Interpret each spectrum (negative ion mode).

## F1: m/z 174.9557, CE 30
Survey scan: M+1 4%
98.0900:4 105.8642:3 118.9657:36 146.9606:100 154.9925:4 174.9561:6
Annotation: Likely inorganic or metal-containing ion. A better scan would help confirm this. (p = 0.78). Observed at 1294 s.

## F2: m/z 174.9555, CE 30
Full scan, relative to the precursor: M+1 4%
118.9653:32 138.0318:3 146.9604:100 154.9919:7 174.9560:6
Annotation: Likely inorganic or metal-containing ion. (p = 0.80). Observed at 1298 s.

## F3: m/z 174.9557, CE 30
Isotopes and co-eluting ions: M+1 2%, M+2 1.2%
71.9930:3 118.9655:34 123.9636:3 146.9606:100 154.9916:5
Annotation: Likely inorganic or metal-containing ion. A better scan would help confirm this. (p = 0.78). Observed at 1302 s.

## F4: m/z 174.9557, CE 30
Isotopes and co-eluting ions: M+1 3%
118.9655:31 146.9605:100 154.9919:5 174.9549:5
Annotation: Likely inorganic or metal-containing ion. A better scan would help confirm this. (p = 0.78). Observed at 1306 s.

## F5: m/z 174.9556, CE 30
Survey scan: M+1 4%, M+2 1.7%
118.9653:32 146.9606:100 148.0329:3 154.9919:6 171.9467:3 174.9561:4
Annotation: Likely inorganic or metal-containing ion. (p = 0.80). Observed at 1311 s.

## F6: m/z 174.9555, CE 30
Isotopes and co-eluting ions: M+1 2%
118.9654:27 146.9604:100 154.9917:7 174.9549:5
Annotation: Likely inorganic or metal-containing ion. (p = 0.80). Observed at 1315 s.

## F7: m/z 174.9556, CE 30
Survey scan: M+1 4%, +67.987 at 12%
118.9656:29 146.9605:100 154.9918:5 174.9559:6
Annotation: Likely inorganic or metal-containing ion. A better scan would help confirm this. (p = 0.78). Observed at 1319 s.

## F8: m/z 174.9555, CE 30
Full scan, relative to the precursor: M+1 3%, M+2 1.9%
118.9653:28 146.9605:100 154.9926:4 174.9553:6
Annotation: Likely inorganic or metal-containing ion. A better scan would help confirm this. (p = 0.78). Observed at 1323 s.

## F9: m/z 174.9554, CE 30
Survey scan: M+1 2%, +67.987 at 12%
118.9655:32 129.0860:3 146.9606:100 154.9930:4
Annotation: Likely inorganic or metal-containing ion. A better scan would help confirm this. (p = 0.78). Observed at 1327 s.

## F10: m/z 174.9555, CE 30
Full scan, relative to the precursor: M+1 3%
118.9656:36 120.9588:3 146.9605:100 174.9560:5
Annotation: Likely inorganic or metal-containing ion. A better scan would help confirm this. (p = 0.78). Observed at 1331 s.

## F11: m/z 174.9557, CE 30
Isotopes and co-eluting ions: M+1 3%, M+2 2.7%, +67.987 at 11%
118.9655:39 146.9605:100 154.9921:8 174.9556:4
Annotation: Likely inorganic or metal-containing ion. (p = 0.80). Observed at 1335 s.

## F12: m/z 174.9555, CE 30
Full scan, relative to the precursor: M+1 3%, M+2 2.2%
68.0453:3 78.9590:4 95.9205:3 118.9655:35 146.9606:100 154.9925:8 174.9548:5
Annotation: Likely inorganic or metal-containing ion. (p = 0.80). Observed at 1340 s.

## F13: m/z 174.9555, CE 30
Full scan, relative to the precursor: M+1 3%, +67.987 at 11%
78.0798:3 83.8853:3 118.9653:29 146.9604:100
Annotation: Likely inorganic or metal-containing ion. A better scan would help confirm this. (p = 0.78). Observed at 1344 s.

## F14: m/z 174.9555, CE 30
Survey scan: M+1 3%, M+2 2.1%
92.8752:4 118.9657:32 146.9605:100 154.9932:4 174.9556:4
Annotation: Likely inorganic or metal-containing ion. (p = 0.65). Observed at 1348 s.

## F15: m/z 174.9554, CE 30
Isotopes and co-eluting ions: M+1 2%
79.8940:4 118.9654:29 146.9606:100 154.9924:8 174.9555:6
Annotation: Likely inorganic or metal-containing ion. (p = 0.80). Observed at 1352 s.

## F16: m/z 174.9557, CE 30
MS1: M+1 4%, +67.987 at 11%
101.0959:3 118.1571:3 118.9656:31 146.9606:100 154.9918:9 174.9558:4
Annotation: Likely inorganic or metal-containing ion. (p = 0.80). Observed at 1365 s.

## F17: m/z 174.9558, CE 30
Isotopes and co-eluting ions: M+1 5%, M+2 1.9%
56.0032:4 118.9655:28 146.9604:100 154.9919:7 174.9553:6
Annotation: Likely inorganic or metal-containing ion. A better scan would help confirm this. (p = 0.78). Observed at 1369 s.

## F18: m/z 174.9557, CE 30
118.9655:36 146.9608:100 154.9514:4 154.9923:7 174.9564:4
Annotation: Likely inorganic or metal-containing ion. (p = 0.80). Observed at 1377 s.

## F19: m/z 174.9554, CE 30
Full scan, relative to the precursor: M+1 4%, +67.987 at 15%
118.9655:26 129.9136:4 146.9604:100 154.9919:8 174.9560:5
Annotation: Likely inorganic or metal-containing ion. (p = 0.80). Observed at 1381 s.

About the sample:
Instrument: Thermo Q Exactive HF hybrid Orbitrap
Run type: pooled QC
Run details: material: HEK cells; chromatography: HILIC; XBridge BEH Amide (100 x 2.1mm,2.5um)
Dataset: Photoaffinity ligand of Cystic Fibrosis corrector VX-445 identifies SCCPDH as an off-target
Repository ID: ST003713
